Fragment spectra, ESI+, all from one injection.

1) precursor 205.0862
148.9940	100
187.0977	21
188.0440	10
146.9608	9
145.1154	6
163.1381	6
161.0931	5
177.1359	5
Ion formula probably C12H13O3+. A better scan would help confirm this. Some main peaks are unassigned, so the spectrum may be mixed. RT 1753 s.

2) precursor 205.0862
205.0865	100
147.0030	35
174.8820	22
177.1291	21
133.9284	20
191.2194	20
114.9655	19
Ion formula probably C12H13O3+. A better scan would help confirm this. RT 1726 s.

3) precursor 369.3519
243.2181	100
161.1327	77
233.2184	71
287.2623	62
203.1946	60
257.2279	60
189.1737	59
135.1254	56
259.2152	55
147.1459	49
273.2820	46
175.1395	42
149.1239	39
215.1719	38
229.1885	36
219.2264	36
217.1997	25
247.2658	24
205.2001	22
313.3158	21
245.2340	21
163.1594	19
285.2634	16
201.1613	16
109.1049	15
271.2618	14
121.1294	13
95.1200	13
Ion formula probably C27H45+. A better scan would help confirm this. Some main peaks are unassigned, so the spectrum may be mixed. RT 1718 s.

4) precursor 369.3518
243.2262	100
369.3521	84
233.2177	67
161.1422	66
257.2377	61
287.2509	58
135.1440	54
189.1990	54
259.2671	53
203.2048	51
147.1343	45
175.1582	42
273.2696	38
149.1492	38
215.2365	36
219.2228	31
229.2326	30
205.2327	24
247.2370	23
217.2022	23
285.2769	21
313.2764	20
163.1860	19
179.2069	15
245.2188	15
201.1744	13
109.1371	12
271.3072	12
Ion formula probably C27H45+. A better scan would help confirm this. Some main peaks are unassigned, so the spectrum may be mixed. RT 1736 s.

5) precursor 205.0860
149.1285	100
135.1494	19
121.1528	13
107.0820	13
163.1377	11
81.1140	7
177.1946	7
Composition C12H13O3+; not identified further. A better scan would help confirm this. Some main peaks are unassigned, so the spectrum may be mixed. RT 1740 s.

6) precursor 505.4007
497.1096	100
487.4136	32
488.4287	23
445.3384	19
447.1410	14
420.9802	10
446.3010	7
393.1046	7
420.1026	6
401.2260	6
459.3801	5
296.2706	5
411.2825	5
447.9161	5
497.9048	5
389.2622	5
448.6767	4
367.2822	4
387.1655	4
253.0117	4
Ion formula probably C30H53N2O4+. A better scan would help confirm this. Some main peaks are unassigned, so the spectrum may be mixed. RT 1750 s.

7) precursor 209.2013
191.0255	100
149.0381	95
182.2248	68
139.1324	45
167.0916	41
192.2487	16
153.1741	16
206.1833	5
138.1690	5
Composition C13H25N2+; not identified further. A better scan would help confirm this. Some main peaks are unassigned, so the spectrum may be mixed. RT 1747 s.

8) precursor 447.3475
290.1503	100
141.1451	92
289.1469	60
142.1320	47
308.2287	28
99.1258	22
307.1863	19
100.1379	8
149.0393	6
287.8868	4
Ion formula probably C28H47O4+. Some main peaks are unassigned, so the spectrum may be mixed. RT 1753 s.

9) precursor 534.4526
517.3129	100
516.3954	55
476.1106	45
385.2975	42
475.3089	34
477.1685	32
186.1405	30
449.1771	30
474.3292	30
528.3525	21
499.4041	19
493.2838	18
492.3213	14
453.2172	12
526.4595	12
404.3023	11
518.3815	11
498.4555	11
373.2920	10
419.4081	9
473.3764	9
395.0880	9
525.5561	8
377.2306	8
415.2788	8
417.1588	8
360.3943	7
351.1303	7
Ion formula probably C33H60NO4+. A better scan would help confirm this. RT 1732 s.

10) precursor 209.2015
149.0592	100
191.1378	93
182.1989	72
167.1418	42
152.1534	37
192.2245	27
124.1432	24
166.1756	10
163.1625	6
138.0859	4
Composition C13H25N2+; not identified further. A better scan would help confirm this. Some main peaks are unassigned, so the spectrum may be mixed. RT 1756 s.

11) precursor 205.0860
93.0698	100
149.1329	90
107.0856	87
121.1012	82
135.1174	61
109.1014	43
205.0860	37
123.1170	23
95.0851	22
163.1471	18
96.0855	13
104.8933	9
Composition C12H13O3+; not identified further. RT 1740 s.

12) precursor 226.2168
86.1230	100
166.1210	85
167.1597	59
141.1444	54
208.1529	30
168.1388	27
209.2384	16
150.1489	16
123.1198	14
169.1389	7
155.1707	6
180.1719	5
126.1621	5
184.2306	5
Ion formula probably C14H28NO+. A better scan would help confirm this. Some main peaks are unassigned, so the spectrum may be mixed. RT 1722 s.

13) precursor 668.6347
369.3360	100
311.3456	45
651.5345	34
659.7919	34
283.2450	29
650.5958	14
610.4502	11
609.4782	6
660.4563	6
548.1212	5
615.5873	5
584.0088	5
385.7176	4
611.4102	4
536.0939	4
Ion formula probably C45H82NO2+. RT 1738 s.

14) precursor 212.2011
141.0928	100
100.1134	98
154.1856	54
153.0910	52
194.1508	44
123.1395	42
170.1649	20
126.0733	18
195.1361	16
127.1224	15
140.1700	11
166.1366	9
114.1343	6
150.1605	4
Ion formula probably C13H26NO+. Some main peaks are unassigned, so the spectrum may be mixed. RT 1723 s.

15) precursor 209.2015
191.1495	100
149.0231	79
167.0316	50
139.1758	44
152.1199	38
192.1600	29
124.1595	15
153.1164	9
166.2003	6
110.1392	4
Ion formula probably C13H25N2+. A better scan would help confirm this. Some main peaks are unassigned, so the spectrum may be mixed. RT 1729 s.

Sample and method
Organism: Homo sapiens
Mass spectrometer: LTQ Velos ETD
Run details: material: cerebrospinal fluid; clinical group: reference population, no known metabolic disease; method: LC-MS/MS lipidomics, positive mode
Project: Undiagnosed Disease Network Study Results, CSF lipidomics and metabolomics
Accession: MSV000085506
